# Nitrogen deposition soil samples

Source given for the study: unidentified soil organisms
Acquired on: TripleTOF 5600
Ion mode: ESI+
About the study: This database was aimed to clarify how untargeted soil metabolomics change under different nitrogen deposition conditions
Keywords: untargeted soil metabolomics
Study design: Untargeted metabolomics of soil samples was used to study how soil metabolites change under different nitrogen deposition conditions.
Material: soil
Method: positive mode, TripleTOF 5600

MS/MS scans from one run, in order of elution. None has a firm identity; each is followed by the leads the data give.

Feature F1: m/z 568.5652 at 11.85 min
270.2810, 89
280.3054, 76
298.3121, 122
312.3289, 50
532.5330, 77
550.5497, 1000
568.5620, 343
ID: Composition C36H74NO3+; not identified further. This scan alone may not settle the call.

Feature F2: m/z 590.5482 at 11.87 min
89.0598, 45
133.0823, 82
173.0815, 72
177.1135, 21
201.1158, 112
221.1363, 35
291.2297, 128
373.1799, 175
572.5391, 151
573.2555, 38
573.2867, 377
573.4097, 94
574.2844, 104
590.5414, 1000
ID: Mass differences fit H2O to 572.5391. Small ions: 89.0598 C4H9O2+.

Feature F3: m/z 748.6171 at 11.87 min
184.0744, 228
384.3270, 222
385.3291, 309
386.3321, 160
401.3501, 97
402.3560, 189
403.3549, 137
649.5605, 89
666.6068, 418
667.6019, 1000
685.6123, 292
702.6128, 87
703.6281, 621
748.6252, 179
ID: Ranked ion formulas (unconfirmed): C42H87NO7P+ (93% of fragment height).

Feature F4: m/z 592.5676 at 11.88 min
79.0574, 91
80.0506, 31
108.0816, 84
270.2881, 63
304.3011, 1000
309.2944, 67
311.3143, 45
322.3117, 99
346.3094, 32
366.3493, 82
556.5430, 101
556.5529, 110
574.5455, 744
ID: Fragments: 556.5430 C38H70NO+, 304.3011 C21H38N+. Probably Cer 38:2;O2, C38H73NO3, as [M+H]+. Confidence 0.72.

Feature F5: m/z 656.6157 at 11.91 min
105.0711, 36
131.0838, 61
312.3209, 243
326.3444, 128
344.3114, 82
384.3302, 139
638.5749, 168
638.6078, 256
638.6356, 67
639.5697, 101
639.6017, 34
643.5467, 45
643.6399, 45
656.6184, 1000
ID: Mass differences fit H2O to 638.6078. Probably Cer 40:0;O4, C40H81NO5, as [M+H]+.

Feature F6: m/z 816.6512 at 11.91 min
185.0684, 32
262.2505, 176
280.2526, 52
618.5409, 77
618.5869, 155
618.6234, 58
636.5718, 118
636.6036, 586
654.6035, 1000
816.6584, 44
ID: Mass differences fit C6H10O5 to 654.6035. Best ion formula, uncertain: C46H90NO10+. This scan alone may not settle the call. Confidence 0.72.

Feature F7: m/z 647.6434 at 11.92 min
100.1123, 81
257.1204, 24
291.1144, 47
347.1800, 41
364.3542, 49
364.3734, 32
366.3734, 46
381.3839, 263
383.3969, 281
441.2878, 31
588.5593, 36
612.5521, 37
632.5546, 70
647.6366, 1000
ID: Small ions: 100.1123 C6H14N+.

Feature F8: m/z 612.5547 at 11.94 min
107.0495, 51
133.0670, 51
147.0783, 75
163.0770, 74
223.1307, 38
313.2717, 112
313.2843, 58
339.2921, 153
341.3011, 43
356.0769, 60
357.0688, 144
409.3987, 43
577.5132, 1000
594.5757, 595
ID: Assigned ions: 339.2921 C21H39O3+, 313.2717 C19H37O3+, 163.0770 C10H11O2+, 107.0495 C7H7O+. Best ion formula, uncertain: C37H74NO5+.

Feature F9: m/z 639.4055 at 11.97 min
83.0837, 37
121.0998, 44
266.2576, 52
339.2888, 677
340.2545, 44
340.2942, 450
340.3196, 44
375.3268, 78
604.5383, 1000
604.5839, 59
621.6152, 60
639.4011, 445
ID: Best ion formula, uncertain: C33H60NaO10+. This ion alone may not settle the call.

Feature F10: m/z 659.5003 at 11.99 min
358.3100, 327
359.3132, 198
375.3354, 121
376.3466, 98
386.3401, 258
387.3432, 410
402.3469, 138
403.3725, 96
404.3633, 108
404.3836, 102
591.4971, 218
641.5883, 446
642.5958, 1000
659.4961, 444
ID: Composition C39H72KO5+; not identified further. This ion alone may not settle the call.

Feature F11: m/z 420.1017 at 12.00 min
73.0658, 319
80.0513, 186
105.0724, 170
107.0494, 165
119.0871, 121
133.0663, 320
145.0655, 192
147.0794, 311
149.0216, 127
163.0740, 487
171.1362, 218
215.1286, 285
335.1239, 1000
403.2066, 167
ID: Assigned ions: 163.0740 C8H10F3+, 147.0794 C10H11O+, 105.0724 C5H10FO+, 73.0658 C4H9O+. Best ion formula, uncertain: C19H16F6NO3+. Confidence 0.54.
Chance of each structure for C19H15F6NO3 [M+H]+: 21% COc1ccc(C(C)=O)cc1CC(=O)Nc1cc(C(F)(F)F)cc(C(F)(F)F)c1 | 79% other

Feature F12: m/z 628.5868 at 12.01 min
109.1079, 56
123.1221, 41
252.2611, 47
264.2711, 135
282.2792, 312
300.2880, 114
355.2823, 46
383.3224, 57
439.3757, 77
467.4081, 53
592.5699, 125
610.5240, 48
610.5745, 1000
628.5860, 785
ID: Mass differences fit H2O to 610.5745, 2 H2O to 592.5699. Assigned ions: 610.5745 C38H76NO4+, 282.2792 C18H36NO+, 264.2711 C18H34N+. Tentatively the lipid Cer 38:0;O4 (C38H77NO5, [M+H]+). Confidence 0.58.

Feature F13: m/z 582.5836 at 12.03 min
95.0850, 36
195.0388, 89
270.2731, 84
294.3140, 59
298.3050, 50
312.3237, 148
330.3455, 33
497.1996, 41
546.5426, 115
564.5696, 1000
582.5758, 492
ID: Tentatively the lipid Cer 37:0;O2 (C37H75NO3, [M+H]+). This scan alone may not settle the call. Confidence 0.70.

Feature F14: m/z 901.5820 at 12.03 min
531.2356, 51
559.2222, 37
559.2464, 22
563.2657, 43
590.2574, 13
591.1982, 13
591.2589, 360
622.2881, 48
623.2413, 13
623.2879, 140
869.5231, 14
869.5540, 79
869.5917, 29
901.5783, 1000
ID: Mass differences fit CH4O to 869.5540. Fragment formulas: 623.2879 C36H39N4O6+, 622.2881 C37H40N3O6+, 591.2589 C35H35N4O5+. Best ion formula, uncertain: C56H77N4O6+. Class: Tetrapyrroles and derivatives. Confidence 0.68.

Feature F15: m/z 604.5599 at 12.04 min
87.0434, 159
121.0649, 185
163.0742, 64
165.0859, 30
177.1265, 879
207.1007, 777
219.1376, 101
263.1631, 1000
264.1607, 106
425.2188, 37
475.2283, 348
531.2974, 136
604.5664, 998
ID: Probably Cer 37:0;O2, C37H75NO3, as [M+Na]+. This ion alone may not settle the call. Confidence 0.88.

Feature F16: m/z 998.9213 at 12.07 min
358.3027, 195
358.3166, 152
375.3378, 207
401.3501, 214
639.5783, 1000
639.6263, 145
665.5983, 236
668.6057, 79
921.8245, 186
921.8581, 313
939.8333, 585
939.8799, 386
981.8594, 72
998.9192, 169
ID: Best ion formula, uncertain: C64H120NO6+. This scan alone may not settle the call. Confidence 0.78.

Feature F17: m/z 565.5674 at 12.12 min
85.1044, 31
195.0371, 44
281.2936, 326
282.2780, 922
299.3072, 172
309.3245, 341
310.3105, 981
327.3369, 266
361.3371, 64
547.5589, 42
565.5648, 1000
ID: Main product ions: 310.3105 C20H40NO+, 282.2780 C18H36NO+. [M+H]+ of C36H72N2O2; probably N-[2-(hexadecanoylamino)ethyl]octadecanamide, CCCCCCCCCCCCCCCCCC(=O)NCCNC(=O)CCCCCCCCCCCCCCC or a near isomer. Class: Fatty Acyls. Confidence 0.73.
Chance of each structure for C36H72N2O2 [M+H]+: 73% N-[2-(hexadecanoylamino)ethyl]octadecanamide, CCCCCCCCCCCCCCCCCC(=O)NCCNC(=O)CCCCCCCCCCCCCCC | 27% other

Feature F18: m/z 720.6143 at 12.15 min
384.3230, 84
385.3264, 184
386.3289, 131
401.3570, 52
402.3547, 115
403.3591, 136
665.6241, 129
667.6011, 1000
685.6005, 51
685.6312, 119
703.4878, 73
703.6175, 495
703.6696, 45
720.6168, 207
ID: Best ion formula, uncertain: C42H83NNaO6+. This ion alone may not settle the call. Much of the strong signal is not assigned to this ion.

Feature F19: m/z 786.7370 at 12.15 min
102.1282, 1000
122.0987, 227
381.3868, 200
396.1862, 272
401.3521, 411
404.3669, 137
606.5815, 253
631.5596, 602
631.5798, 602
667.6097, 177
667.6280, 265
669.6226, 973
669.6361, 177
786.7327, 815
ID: Small ions: 102.1282 C6H16N+.

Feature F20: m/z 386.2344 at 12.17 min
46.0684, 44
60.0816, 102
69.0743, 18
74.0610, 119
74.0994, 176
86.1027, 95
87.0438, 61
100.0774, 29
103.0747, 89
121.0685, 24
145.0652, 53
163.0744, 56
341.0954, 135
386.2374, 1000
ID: Small ions: 100.0774 C5H10NO+, 87.0438 C4H7O2+, 74.0610 C3H8NO+, 60.0816 C3H10N+.

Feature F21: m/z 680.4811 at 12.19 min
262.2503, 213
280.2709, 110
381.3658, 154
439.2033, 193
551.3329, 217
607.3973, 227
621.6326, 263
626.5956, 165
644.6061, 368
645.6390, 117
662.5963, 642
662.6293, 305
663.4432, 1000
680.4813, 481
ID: Best ion formula, uncertain: C42H67NO4P+. This spectrum alone may not be enough to confirm it.

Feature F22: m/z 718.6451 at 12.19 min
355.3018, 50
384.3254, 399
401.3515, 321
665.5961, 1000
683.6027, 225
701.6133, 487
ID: Fragment formulas: 665.5961 C44H77N2O2+, 355.3018 C25H39O+. Ion C44H84N3O4+, likely [M+NH4]+ of C44H80N2O4; structure open. Confidence 0.72.
Chance of each structure for C44H80N2O4 [M+NH4]+: 30% CCCCCCC(O)CCCCCCCCCCC(=O)NCc1cccc(CNC(=O)CCCCCCCCCCC(O)CCCCCC)c1 | 8% CCCCCCC(O)CCCCCCCCCCC(=O)NCc1ccc(CNC(=O)CCCCCCCCCCC(O)CCCCCC)cc1 | 62% other

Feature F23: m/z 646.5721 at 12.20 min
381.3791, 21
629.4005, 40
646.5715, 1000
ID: Composition C39H77NNaO4+; not identified further. This ion alone may not settle the call.

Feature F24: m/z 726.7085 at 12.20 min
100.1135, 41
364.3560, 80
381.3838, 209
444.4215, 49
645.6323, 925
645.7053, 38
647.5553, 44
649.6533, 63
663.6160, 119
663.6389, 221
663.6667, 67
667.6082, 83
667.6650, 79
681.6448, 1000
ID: Ranked ion formulas (unconfirmed): C49H92NO2+ (64% of fragment height).

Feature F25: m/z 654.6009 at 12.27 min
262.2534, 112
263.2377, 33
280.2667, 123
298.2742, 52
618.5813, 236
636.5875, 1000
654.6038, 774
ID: Mass differences fit H2O to 636.5875, 2 H2O to 618.5813. Main product ions: 618.5813 C40H76NO3+, 280.2667 C18H34NO+. Composition C40H80NO5+; not identified further.

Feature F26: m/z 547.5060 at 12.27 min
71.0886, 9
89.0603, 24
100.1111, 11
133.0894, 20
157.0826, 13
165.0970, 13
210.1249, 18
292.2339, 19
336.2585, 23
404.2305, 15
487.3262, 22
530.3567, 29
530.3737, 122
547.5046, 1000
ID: Small ions: 100.1111 C6H14N+, 89.0603 C4H9O2+. Commonly read as 89.0603 (polyethylene glycol unit), though other structures fit.

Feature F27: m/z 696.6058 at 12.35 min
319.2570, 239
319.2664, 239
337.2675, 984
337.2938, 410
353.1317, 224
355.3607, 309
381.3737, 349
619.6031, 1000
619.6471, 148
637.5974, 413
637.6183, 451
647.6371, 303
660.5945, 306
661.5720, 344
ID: Mass differences fit H2O + NH3 to 661.5720. Ranked ion formulas (unconfirmed): C42H83NO4P+ (77% of fragment height).

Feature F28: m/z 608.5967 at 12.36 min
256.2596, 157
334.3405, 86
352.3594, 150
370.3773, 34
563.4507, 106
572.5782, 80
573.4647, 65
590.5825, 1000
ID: Best ion formula, uncertain: C39H78NO3+. This scan alone may not settle the call.

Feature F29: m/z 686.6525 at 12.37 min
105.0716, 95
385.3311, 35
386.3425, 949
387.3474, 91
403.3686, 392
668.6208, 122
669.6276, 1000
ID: Mass differences fit NH3 to 669.6276. Assigned ions: 669.6276 C44H81N2O2+, 403.3686 C26H47N2O+, 386.3425 C26H44NO+. Ion C44H84N3O2+, likely [M+NH4]+ of C44H80N2O2; structure open. Confidence 0.80.
Chance of each structure for C44H80N2O2 [M+NH4]+: 48% CCCCCCCCCCCCCCCCCC(=O)NCc1cccc(CNC(=O)CCCCCCCCCCCCCCCCC)c1 | 3% CCCCCCCCCCCCCCCCCC(=O)NCc1ccc(CNC(=O)CCCCCCCCCCCCCCCCC)cc1 | 49% other
